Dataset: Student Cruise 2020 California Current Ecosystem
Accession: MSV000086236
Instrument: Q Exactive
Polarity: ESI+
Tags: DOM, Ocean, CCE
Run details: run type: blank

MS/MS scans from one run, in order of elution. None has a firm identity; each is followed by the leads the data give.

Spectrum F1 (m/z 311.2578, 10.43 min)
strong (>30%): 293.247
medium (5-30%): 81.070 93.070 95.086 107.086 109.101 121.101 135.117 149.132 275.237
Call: The ion is C19H35O3+.

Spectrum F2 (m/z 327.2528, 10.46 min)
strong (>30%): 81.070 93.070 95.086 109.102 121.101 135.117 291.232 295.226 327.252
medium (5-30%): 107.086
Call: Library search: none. No formula scored well. Mass differences fit CH4O to 295.226, 2 H2O to 291.232. Fragments with one fitting formula: 135.117 C10H15+, 109.102 C8H13+, 107.086 C8H11+, 95.086 C7H11+, 93.070 C7H9+, 81.070 C6H9+.

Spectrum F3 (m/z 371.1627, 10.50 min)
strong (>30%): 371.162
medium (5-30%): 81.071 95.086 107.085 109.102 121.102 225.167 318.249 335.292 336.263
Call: Reads as siloxane background ion. A better scan would help confirm this.

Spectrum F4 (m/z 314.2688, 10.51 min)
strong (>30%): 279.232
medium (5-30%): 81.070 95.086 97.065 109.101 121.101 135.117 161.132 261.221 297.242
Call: Likely formula C18H32O3 ([M+NH4]+, ion C18H36NO3+).
Assigned peaks: 279.232 = C18H31O2+ (loss of H2O + NH3) | 261.221 = C18H29O+ (loss of 2 H2O + NH3) | 161.132 = C12H17+ (loss of C6H19NO3) | 135.117 = C10H15+ (loss of C8H21NO3) | 109.101 = C8H13+ | 97.065 = C6H9O+ | 95.086 = C7H11+ | 81.070 = C6H9+

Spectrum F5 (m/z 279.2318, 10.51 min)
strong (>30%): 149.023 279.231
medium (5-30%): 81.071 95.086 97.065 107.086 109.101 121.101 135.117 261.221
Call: The ion is C18H31O2+. Likely class: Fatty Acyls.
Assigned peaks: 279.231 = C18H31O2+ (precursor) | 261.221 = C18H29O+ (loss of H2O) | 135.117 = C10H15+ (loss of C8H16O2) | 109.101 = C8H13+ (loss of C10H18O2) | 107.086 = C8H11+ (loss of C10H20O2) | 97.065 = C6H9O+ (loss of C12H22O) | 95.086 = C7H11+ (loss of C11H20O2) | 81.071 = C6H9+ (loss of C12H22O2)

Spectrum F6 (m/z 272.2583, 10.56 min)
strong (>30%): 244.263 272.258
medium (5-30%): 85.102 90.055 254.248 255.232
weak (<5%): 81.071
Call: A weak lead: NAE 14:0, C16H33NO2, [M+H]+.
Assigned peaks: 272.258 = C16H34NO2+ (precursor) | 255.232 = C16H31O2+ (loss of NH3) | 254.248 = C16H32NO+ (loss of H2O) | 244.263 = C15H34NO+ (loss of CO) | 90.055 = C3H8NO2+ (loss of C13H26) | 85.102 = C6H13+ (loss of C10H21NO2)

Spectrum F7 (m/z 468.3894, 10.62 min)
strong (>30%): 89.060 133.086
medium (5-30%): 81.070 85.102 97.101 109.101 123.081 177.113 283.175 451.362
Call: Likely formula C24H50O7 ([M+NH4]+, ion C24H54NO7+). Likely class: Organooxygen compounds.
Assigned peaks: 283.175 = C12H27O7+ (loss of C12H27N) | 123.081 = C8H11O+ | 109.101 = C8H13+ | 97.101 = C7H13+ | 85.102 = C6H13+ | 81.070 = C6H9+
Candidates for C24H50O7 [M+NH4]+, with the chance of each: 38% Hexaethylene glycol monododecyl ether, CCCCCCCCCCCCOCCOCCOCCOCCOCCOCCO | 5% CCCCCCCCCCC(C)OCCOCCOCCOCCOCCOCCO (in silico) | 57% something else

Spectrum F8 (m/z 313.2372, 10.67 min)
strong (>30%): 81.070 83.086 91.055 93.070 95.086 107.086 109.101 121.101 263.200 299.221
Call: Likely formula C18H32O4 ([M+H]+, ion C18H33O4+).
Assigned peaks: 263.200 = C17H27O2+ (loss of CH6O2) | 109.101 = C8H13+ | 107.086 = C8H11+ | 95.086 = C7H11+ | 93.070 = C7H9+ | 91.055 = C7H7+ | 83.086 = C6H11+ | 81.070 = C6H9+

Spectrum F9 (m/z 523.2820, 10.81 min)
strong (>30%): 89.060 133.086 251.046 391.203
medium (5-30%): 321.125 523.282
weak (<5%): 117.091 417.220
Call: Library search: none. No formula scored well. Fragments with one fitting formula: 133.086 C6H13O3+, 89.060 C4H9O2+. Possible markers: 133.086 (polyethylene glycol unit), 89.060 (polyethylene glycol unit).

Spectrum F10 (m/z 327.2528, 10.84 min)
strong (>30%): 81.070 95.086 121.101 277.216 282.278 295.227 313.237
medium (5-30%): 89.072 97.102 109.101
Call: Likely formula C19H34O4 ([M+H]+, ion C19H35O4+).
Assigned peaks: 295.227 = C18H31O3+ (loss of CH4O) | 277.216 = C18H29O2+ (loss of CH6O2) | 109.101 = C8H13+ | 97.102 = C7H13+ | 95.086 = C7H11+ | 81.070 = C6H9+

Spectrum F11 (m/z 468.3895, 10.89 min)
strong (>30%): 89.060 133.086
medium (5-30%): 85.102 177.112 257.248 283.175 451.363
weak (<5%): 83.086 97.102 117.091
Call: Likely formula C24H50O7 ([M+NH4]+, ion C24H54NO7+).
Assigned peaks: 451.363 = C24H51O7+ (loss of NH3) | 283.175 = C12H27O7+ (loss of C12H27N) | 257.248 = C16H33O2+ | 97.102 = C7H13+ | 85.102 = C6H13+
Candidates for C24H50O7 [M+NH4]+, with the chance of each: 38% Hexaethylene glycol monododecyl ether, CCCCCCCCCCCCOCCOCCOCCOCCOCCOCCO | 5% CCCCCCCCCCC(C)OCCOCCOCCOCCOCCOCCO (in silico) | 57% something else

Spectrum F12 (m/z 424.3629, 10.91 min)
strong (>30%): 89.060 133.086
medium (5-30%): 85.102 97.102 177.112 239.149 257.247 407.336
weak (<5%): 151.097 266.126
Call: Likely Laureth-5, CCCCCCCCCCCCOCCOCCOCCOCCOCCO or a close isomer (C22H46O6, [M+NH4]+).
Assigned peaks: 239.149 = C10H23O6+ (loss of C12H27N) | 97.102 = C7H13+ | 85.102 = C6H13+
Candidates for C22H46O6 [M+NH4]+, with the chance of each: 82% Laureth-5, CCCCCCCCCCCCOCCOCCOCCOCCOCCO | 18% something else

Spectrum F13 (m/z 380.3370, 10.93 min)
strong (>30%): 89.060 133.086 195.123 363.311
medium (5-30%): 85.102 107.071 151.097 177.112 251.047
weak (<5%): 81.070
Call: Likely 3,6,9,12-Tetraoxatetracosan-1-ol, CCCCCCCCCCCCOCCOCCOCCOCCO or a close isomer (C20H42O5, [M+NH4]+).
Assigned peaks: 363.311 = C20H43O5+ (loss of NH3) | 195.123 = C8H19O5+ (loss of C12H27N) | 151.097 = C6H15O4+ | 107.071 = C4H11O3+ | 85.102 = C6H13+ | 81.070 = C6H9+
Candidates for C20H42O5 [M+NH4]+, with the chance of each: 82% 3,6,9,12-Tetraoxatetracosan-1-ol, CCCCCCCCCCCCOCCOCCOCCOCCO | 6% 2-[2-[2-[2-(3-methylundecoxy)ethoxy]ethoxy]ethoxy]ethanol, CCCCCCCCC(C)CCOCCOCCOCCOCCO | 12% something else

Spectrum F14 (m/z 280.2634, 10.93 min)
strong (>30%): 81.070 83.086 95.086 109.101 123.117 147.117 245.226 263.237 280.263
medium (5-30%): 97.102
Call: Likely the lipid FA 18:2 amide (C18H33NO, [M+H]+).
Assigned peaks: 280.263 = C18H34NO+ (precursor) | 263.237 = C18H31O+ (loss of NH3) | 147.117 = C11H15+ (loss of C7H19NO) | 123.117 = C9H15+ (loss of C9H19NO) | 109.101 = C8H13+ (loss of C10H21NO) | 97.102 = C7H13+ (loss of C11H21NO) | 95.086 = C7H11+ (loss of C11H23NO) | 83.086 = C6H11+ (loss of C12H23NO) | 81.070 = C6H9+ (loss of C12H25NO)

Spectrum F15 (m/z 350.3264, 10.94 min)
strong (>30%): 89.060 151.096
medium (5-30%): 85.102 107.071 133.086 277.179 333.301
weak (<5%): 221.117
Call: Tentatively 2-[2-(2-tridecoxyethoxy)ethoxy]ethanol, CCCCCCCCCCCCCOCCOCCOCCO or a related isomer (C19H40O4, [M+NH4]+).
Assigned peaks: 333.301 = C19H41O4+ (loss of NH3) | 151.096 = C6H15O4+ (loss of C13H29N) | 107.071 = C4H11O3+ | 85.102 = C6H13+
Candidates for C19H40O4 [M+NH4]+, with the chance of each: 56% 2-[2-(2-tridecoxyethoxy)ethoxy]ethanol, CCCCCCCCCCCCCOCCOCCOCCO | 44% something else
